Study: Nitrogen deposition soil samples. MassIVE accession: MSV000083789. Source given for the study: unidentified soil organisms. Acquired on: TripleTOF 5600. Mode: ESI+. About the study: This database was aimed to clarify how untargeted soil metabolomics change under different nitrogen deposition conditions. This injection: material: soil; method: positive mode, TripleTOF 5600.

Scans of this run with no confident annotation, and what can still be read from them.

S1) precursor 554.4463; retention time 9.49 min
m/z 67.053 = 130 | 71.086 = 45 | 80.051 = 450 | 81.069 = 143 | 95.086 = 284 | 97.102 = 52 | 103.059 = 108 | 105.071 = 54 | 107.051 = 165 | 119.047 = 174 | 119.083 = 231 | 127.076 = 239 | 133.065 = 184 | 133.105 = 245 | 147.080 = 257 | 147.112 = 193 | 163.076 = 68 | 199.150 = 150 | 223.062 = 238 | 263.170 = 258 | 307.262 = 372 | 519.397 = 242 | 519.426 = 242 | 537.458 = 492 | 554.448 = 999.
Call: Small ions: 147.112 C6H15N2O2+, 97.102 C7H13+, 95.086 C7H11+, 71.086 C5H11+.

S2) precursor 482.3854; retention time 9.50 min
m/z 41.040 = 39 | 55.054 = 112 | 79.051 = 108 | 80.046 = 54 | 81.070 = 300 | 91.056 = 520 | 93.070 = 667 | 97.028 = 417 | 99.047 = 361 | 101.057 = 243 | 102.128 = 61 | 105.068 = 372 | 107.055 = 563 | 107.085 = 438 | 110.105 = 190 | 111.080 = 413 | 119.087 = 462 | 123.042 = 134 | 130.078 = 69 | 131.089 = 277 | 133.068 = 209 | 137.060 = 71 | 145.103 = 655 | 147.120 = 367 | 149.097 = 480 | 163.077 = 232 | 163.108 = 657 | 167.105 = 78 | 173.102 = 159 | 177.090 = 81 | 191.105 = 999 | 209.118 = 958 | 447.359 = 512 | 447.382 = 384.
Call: Small ions: 173.102 C6H13N4O2+, 149.097 C10H13O+, 107.085 C8H11+, 102.128 C6H16N+, 93.070 C7H9+, 81.070 C6H9+, 55.054 C4H7+.

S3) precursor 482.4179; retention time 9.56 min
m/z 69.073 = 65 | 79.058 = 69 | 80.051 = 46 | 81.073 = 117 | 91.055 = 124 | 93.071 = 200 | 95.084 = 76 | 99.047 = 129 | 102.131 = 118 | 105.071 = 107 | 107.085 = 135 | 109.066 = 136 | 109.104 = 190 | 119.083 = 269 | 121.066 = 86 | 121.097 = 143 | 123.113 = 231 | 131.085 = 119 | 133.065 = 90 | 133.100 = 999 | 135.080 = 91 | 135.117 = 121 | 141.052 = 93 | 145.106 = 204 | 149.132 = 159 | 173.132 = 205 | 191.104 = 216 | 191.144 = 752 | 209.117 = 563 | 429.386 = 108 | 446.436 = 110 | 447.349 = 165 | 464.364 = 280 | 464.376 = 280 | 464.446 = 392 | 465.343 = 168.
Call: Small ions: 173.132 C13H17+, 149.132 C11H17+, 135.117 C10H15+, 131.085 C10H11+, 109.066 C7H9O+, 107.085 C8H11+, 93.071 C7H9+, 91.055 C7H7+. Candidate ion formulas, none certain: C29H56NO4+ (45% of fragment height).
